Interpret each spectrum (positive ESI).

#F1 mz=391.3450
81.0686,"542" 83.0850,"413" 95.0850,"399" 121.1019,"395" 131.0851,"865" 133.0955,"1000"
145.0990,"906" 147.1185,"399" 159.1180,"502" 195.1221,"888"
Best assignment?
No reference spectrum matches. No formula scored well. By mass alone: 131.0851 C10H11+, 95.0850 C7H11+, 83.0850 C6H11+. RT 7.1 min.

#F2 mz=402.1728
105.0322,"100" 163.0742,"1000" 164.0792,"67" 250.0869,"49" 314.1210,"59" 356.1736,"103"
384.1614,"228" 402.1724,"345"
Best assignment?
Best ion formula, uncertain: C22H28NO4S+. RT 6.0 min.
Fragment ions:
m/z 163.0742 C10H11O2+
m/z 314.1210 C18H20NO2S+ (C4H8O2 lost)
m/z 384.1614 C22H26NO3S+ (H2O lost)
m/z 402.1724 C22H28NO4S+ (precursor)

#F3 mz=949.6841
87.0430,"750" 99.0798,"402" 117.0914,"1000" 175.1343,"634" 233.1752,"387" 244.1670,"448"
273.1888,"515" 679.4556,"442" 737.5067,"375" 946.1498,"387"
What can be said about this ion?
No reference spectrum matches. No formula scored well. RT 9.8 min.

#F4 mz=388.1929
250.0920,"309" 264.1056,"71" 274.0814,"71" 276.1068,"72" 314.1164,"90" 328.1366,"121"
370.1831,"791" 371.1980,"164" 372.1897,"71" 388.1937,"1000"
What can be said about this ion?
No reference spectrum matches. Formula candidates: C16H31NNaO8+, score 0.13. RT 6.0 min.

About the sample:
Source: Homo sapiens
Mass spectrometer: maXis
Preparation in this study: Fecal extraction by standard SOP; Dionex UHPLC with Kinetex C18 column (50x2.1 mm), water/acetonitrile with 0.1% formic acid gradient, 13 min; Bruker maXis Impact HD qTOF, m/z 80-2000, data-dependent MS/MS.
Material: feces
Title: Danone fermentation study
